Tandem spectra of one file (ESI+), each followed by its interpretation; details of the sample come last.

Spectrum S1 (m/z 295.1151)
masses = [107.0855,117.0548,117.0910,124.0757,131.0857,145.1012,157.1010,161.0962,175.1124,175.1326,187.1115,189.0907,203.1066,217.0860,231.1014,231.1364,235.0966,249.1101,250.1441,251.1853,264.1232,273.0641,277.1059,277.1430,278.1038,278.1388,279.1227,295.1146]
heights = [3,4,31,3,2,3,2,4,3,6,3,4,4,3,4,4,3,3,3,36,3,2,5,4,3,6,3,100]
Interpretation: Mass differences fit H2O to 277.1059. Low-mass fragments fit 157.1010 C12H13+, 145.1012 C11H13+, 131.0857 C10H11+, 117.0548 C5H9O3+, 107.0855 C8H11+. Elutes at 4.6 min.

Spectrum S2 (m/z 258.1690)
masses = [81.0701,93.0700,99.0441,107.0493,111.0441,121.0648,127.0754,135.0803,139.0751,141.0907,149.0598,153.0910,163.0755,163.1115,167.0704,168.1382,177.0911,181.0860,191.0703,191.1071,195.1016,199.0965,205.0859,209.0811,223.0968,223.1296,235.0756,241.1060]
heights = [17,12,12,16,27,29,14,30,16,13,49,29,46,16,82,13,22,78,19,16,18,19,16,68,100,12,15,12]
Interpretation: Mass differences fit C3H9N to 199.0965. Tentative composition C13H24NO4+. This ion alone may not settle the call. (p = 0.86). Elutes at 4.5 min.

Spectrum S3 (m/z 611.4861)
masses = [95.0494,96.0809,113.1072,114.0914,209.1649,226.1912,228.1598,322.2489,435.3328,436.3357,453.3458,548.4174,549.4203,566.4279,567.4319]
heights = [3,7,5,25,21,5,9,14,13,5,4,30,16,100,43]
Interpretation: Mass differences fit C2H7N to 566.4279. Low-mass fragments fit 96.0809 C6H10N+. Elutes at 4.9 min.

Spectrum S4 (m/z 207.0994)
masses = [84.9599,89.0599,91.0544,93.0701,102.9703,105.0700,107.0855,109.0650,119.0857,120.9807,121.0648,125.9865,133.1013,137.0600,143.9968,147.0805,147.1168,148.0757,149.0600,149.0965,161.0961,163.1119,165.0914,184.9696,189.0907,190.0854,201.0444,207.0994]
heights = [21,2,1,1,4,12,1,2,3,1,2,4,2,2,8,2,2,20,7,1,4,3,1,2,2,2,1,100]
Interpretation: Composition C10H16NaO3+; not identified further. This ion alone may not settle the call. Elutes at 4.9 min.

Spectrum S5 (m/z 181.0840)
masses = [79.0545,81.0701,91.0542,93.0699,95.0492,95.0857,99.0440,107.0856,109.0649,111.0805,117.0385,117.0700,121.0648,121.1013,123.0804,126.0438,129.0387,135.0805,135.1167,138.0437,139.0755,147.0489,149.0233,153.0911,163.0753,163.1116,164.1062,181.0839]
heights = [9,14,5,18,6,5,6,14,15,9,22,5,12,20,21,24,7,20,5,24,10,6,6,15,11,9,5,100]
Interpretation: Tentative composition C8H14NaO3+. This spectrum alone may not be enough to confirm it. (p = 0.72). Elutes at 4.9 min.

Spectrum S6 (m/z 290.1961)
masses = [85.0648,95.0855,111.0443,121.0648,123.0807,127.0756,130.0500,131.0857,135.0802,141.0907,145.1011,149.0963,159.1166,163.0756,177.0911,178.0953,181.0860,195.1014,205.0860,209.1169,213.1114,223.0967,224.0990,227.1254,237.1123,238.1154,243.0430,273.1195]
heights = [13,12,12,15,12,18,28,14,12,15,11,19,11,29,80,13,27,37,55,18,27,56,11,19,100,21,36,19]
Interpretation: Low-mass fragments fit 130.0500 C5H8NO3+, 127.0756 C7H11O2+, 95.0855 C7H11+. Elutes at 4.9 min.

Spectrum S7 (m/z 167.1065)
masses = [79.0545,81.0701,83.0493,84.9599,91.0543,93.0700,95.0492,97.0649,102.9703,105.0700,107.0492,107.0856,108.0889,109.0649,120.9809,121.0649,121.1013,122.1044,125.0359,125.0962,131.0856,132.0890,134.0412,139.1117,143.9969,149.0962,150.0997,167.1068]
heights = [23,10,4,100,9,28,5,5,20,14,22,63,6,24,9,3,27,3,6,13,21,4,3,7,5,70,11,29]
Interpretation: Mass differences fit H2O to 149.0962, 2 H2O to 131.0856, CH2O2 to 121.1013, C2H4O2 to 107.0856. Main product ions: 149.0962 C10H13O+, 107.0856 C8H11+. Composition C10H15O2+; not identified further. (p = 1.00). Elutes at 4.9 min.

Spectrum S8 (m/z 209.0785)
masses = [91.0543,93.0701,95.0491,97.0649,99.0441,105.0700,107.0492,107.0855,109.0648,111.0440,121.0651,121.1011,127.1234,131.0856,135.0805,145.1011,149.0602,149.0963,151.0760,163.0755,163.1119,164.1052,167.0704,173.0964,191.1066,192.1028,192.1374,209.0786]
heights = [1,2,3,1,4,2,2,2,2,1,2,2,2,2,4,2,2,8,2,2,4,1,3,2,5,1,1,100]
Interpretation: Main product ions: 167.0704 C9H11O3+, 135.0805 C9H11O+, 99.0441 C5H7O2+, 95.0491 C6H7O+. Tentative composition C9H14NaO4+. (p = 0.59). Elutes at 4.7 min.

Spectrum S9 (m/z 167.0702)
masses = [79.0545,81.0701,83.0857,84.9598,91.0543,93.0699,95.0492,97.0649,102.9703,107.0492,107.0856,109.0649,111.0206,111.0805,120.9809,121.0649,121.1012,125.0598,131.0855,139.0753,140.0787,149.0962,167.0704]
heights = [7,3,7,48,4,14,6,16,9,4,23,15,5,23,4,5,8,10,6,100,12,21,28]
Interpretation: Mass differences fit CO to 139.0753, C2H2O to 125.0598, C2H2O3 to 93.0699. Fragments: 139.0753 C8H11O2+, 111.0805 C7H11O+, 97.0649 C6H9O+. Likely formula C9H10O3 ([M+H]+, ion C9H11O3+). (p = 0.73). Elutes at 4.5 min.

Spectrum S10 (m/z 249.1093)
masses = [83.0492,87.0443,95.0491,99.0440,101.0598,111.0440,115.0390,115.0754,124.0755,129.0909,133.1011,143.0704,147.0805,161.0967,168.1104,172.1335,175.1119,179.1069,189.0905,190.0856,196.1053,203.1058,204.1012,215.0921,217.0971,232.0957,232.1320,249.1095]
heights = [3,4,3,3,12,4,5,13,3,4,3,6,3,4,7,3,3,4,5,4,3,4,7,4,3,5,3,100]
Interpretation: Assigned ions: 189.0905 C12H13O2+, 179.1069 C11H15O2+, 143.0704 C7H11O3+, 115.0754 C6H11O2+, 115.0390 C5H7O3+, 101.0598 C5H9O2+. Tentative composition C12H18NaO4+. (p = 0.54). Elutes at 4.9 min.

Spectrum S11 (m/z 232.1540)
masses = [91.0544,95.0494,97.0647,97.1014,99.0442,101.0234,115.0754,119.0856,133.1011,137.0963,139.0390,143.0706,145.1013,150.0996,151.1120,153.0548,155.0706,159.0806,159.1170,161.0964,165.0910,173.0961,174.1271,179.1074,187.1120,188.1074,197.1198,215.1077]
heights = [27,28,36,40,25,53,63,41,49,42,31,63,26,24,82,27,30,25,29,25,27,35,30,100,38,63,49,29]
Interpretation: Assigned ions: 179.1074 C11H15O2+, 151.1120 C10H15O+, 143.0706 C7H11O3+, 115.0754 C6H11O2+. Tentative composition C11H22NO4+. (p = 0.85). Elutes at 4.5 min.

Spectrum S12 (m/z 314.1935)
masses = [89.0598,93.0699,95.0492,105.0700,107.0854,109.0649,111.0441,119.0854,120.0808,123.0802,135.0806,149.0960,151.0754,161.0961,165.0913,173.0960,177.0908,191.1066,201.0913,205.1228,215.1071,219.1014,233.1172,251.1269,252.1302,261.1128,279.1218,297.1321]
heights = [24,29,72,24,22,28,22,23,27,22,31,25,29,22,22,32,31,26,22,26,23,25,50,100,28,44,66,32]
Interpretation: Low-mass fragments fit 120.0808 C8H10N+, 119.0854 C9H11+, 105.0700 C8H9+, 93.0699 C7H9+, 89.0598 C4H9O2+. Often a marker: 120.0808 (phenylalanine immonium), 89.0598 (polyethylene glycol unit); isomers are possible. Elutes at 4.6 min.

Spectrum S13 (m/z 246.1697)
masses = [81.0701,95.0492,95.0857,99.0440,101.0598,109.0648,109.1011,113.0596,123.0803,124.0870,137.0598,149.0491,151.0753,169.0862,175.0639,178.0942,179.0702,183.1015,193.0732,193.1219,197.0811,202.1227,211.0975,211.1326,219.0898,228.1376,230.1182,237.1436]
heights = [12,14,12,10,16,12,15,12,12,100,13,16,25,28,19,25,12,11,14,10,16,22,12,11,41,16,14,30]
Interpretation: Mass differences fit H2O + NH3 to 211.1326. Low-mass fragments fit 109.1011 C8H13+, 95.0857 C7H11+, 81.0701 C6H9+. Elutes at 4.7 min.

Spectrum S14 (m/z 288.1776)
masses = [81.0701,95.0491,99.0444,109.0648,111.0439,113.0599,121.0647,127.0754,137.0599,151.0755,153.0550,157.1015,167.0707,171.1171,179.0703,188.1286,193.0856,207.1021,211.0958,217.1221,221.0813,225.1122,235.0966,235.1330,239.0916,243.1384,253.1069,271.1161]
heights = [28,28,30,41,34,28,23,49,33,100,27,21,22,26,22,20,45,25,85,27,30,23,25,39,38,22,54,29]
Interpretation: Low-mass fragments fit 171.1171 C13H15+, 157.1015 C12H13+, 81.0701 C6H9+. Elutes at 4.6 min.

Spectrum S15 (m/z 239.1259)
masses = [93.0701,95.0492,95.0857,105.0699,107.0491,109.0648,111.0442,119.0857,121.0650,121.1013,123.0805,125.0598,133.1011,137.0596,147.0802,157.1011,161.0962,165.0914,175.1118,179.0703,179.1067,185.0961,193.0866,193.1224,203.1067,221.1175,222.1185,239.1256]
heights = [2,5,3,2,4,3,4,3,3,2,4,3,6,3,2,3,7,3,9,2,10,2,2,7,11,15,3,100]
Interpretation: Low-mass fragments fit 133.1011 C10H13+, 105.0699 C8H9+, 95.0857 C7H11+. Elutes at 5.0 min.

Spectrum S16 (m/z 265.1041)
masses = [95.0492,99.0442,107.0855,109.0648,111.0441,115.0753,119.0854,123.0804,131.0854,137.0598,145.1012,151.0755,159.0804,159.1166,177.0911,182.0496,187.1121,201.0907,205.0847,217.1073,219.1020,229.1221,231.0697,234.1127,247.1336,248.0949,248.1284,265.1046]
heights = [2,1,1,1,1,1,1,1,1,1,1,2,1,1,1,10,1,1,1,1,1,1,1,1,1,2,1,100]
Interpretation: Tentative composition C12H18NaO5+. This ion alone may not settle the call. Elutes at 4.7 min.

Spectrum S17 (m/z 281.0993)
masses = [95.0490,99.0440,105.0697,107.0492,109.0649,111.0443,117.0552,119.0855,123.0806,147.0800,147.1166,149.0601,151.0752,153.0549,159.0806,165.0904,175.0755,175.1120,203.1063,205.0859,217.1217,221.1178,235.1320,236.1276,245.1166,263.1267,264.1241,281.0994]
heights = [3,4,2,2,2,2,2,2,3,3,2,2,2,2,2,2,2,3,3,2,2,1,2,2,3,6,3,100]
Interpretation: Composition C12H18NaO6+; not identified further. This ion alone may not settle the call. (p = 0.97). Elutes at 4.6 min.

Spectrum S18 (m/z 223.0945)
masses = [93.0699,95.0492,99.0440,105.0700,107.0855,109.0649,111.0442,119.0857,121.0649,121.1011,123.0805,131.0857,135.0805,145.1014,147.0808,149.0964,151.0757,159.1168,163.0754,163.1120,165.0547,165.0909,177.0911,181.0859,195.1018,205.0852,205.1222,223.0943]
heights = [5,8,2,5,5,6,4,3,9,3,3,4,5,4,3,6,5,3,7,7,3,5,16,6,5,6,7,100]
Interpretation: Mass differences fit H2O to 205.0852. Likely formula C10H16O4 ([M+Na]+, ion C10H16NaO4+). A better scan would help confirm this. (p = 0.72). Elutes at 5.0 min.

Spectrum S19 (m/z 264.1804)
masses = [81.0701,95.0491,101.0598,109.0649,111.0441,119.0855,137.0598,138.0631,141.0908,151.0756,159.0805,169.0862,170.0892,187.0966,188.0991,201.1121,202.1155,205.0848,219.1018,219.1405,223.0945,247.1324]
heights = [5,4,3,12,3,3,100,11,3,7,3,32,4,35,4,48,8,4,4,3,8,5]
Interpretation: Tentative composition C12H26NO5+. This spectrum alone may not be enough to confirm it. (p = 0.64). Elutes at 4.9 min.

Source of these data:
Source given for the study: environmental samples
Mass spectrometer: Q Exactive
Preparation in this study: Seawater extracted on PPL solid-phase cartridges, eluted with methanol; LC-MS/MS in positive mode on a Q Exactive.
Sample: method: positive mode; material: seawater dissolved organic matter; extract: PPL solid-phase extraction
Title: Marine DOM Hawaii K-Bay Survey
Tags: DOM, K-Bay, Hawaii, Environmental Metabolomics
